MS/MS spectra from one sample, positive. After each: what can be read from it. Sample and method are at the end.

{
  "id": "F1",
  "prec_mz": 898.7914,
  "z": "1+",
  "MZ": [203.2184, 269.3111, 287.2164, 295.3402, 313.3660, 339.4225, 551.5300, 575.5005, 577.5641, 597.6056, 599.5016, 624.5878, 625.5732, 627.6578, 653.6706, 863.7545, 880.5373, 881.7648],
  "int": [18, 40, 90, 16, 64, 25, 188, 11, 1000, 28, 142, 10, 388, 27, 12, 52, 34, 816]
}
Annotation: Ion formula probably C57H104NO6+. Retention 27.8 min.

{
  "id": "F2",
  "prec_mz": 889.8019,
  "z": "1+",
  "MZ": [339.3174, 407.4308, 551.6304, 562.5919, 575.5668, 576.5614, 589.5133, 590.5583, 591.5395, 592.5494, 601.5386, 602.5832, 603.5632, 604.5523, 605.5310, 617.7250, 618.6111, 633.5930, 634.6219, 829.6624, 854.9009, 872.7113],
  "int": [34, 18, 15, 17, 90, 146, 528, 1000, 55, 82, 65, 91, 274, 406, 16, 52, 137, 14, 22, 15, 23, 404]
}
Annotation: Ion formula probably C55H105N2O6+. This ion alone may not settle the call. Retention 28.0 min.

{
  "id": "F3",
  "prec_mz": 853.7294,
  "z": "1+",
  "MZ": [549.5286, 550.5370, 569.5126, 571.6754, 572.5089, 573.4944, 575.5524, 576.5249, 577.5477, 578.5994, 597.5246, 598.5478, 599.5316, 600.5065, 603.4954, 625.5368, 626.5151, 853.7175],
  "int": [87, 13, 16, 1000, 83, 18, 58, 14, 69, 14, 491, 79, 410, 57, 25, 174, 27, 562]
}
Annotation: Composition C53H98NaO6+; not identified further. This scan alone may not settle the call. Retention 27.9 min.

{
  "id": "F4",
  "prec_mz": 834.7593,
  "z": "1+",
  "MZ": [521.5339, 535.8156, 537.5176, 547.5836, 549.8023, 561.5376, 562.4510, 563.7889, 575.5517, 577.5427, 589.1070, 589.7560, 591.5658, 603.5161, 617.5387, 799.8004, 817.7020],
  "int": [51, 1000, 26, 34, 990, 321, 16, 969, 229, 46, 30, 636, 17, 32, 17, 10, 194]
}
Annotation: Ion formula probably C52H100NO6+. Much of the strong signal is not assigned to this ion. Retention 27.6 min.

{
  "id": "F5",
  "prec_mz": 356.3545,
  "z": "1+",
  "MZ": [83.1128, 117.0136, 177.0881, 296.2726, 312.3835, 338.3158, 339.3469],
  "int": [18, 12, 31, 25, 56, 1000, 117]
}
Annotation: Ion formula probably C22H46NO2+. Retention 27.8 min.

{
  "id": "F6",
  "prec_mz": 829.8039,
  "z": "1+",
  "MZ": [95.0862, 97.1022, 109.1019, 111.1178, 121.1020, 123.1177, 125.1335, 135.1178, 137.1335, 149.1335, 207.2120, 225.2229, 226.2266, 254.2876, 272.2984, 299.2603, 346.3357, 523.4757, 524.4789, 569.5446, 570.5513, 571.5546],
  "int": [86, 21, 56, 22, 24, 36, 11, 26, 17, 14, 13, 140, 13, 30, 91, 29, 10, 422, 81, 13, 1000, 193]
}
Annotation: Low-mass fragments fit 109.1019 C8H13+, 95.0862 C7H11+. Retention 27.8 min.

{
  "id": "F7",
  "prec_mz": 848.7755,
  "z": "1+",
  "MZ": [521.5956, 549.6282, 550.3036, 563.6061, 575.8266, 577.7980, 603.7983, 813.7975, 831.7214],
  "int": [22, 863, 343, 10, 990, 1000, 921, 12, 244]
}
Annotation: Ion formula probably C53H102NO6+. This scan alone may not settle the call. Much of the strong signal is not assigned to this ion. Retention 27.8 min.

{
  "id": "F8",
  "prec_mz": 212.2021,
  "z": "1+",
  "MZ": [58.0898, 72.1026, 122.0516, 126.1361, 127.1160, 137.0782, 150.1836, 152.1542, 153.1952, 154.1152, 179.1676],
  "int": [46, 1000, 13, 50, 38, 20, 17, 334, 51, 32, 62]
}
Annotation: Ion formula probably C13H26NO+. Much of the strong signal is not assigned to this ion. Retention 27.4 min.

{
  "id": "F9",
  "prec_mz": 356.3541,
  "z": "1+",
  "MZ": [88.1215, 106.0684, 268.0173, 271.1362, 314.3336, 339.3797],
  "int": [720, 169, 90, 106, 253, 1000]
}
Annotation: Composition C22H46NO2+; not identified further. Much of the strong signal is not assigned to this ion. Retention 27.6 min.

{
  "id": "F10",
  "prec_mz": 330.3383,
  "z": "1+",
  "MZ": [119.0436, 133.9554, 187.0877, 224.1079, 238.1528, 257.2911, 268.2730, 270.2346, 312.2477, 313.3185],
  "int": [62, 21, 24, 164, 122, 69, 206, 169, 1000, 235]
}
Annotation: C20H44NO2+; most likely C20H40O2 as [M+NH4]+. No structure assigned. Much of the strong signal is not assigned to this ion. Retention 27.6 min.

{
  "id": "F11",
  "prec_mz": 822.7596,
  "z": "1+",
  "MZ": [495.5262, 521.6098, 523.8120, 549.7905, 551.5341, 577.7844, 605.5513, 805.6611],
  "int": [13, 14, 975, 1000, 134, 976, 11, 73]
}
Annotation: Ion formula probably C51H100NO6+. Much of the strong signal is not assigned to this ion. Retention 27.8 min.

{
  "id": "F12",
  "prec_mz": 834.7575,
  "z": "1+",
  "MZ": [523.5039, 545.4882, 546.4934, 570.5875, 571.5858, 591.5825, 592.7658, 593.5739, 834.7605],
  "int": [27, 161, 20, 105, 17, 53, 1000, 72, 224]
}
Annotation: Ion formula probably C52H100NO6+. This scan alone may not settle the call. Retention 27.8 min.

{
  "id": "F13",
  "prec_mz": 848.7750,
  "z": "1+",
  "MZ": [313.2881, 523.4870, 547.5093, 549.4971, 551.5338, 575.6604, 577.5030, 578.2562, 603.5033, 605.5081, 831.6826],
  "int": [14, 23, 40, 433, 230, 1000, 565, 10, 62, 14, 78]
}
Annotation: Ion formula probably C53H102NO6+. Retention 27.9 min.

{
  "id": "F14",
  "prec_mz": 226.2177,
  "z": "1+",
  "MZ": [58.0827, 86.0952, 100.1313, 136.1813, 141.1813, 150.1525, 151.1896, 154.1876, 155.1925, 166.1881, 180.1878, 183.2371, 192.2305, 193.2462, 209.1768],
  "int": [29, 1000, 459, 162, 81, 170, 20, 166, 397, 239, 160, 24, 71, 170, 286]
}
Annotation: Ion formula probably C14H28NO+. This scan alone may not settle the call. Retention 27.7 min.

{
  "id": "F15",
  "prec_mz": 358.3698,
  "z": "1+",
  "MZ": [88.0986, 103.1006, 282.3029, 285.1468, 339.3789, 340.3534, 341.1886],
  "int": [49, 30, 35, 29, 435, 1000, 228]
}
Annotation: Ion formula probably C22H48NO2+. Much of the strong signal is not assigned to this ion. Retention 27.7 min.

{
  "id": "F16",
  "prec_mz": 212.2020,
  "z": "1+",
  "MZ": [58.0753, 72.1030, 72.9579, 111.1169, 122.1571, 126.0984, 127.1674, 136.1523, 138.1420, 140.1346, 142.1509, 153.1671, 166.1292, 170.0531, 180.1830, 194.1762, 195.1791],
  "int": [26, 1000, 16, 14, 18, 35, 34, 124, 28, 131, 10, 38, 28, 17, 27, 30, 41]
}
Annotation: Ion formula probably C13H26NO+. This scan alone may not settle the call. Much of the strong signal is not assigned to this ion. Retention 27.6 min.

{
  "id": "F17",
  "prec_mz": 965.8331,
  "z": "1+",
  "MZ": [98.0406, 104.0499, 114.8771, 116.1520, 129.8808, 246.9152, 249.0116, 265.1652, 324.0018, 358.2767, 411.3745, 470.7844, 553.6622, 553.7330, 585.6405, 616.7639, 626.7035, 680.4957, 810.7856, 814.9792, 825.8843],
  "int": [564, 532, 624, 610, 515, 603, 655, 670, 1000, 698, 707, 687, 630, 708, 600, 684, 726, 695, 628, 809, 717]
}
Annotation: Ion formula probably C61H109N2O6+. This ion alone may not settle the call. Retention 27.7 min.

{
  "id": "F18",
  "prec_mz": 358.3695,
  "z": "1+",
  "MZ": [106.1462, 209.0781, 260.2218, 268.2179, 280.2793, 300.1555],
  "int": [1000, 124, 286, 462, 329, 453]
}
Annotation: Ion formula probably C22H48NO2+. Retention 27.9 min.

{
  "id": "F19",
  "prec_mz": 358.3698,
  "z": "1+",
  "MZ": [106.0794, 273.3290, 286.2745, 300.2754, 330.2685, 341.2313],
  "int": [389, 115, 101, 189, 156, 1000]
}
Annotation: Composition C22H48NO2+; not identified further. Retention 27.4 min.

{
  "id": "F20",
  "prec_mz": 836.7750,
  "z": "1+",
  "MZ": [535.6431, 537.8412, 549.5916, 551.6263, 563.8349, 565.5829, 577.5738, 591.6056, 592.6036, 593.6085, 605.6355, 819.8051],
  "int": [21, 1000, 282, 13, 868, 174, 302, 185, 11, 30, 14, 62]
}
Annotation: Composition C52H102NO6+; not identified further. This scan alone may not settle the call. Much of the strong signal is not assigned to this ion. Retention 28.0 min.

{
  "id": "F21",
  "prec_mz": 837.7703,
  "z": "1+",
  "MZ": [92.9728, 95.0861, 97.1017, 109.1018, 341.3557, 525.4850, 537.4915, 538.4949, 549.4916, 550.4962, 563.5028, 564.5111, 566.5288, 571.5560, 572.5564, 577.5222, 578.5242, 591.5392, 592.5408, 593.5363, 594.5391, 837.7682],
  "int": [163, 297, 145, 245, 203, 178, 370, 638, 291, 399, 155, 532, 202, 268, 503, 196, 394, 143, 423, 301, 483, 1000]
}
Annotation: Ion formula probably C51H101N2O6+. This ion alone may not settle the call. Retention 27.9 min.

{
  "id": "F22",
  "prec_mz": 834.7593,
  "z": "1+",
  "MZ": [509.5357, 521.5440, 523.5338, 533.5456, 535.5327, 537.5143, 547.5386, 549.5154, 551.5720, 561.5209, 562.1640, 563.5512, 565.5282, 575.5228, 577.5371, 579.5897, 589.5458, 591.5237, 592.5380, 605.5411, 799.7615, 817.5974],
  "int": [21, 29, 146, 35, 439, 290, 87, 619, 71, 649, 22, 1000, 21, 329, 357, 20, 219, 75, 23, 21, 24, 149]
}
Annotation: Ion formula probably C52H100NO6+. Retention 27.7 min.

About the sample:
Organism or sample type: Homo sapiens
MS platform: LTQ Orbitrap Velos
Preparation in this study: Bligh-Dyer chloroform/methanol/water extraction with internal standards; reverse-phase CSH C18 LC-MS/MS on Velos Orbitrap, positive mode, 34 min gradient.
Treatment: viral protein NSP1 plasmid
Time: 48 h
Strain: HEK293T
Material: cells
Project: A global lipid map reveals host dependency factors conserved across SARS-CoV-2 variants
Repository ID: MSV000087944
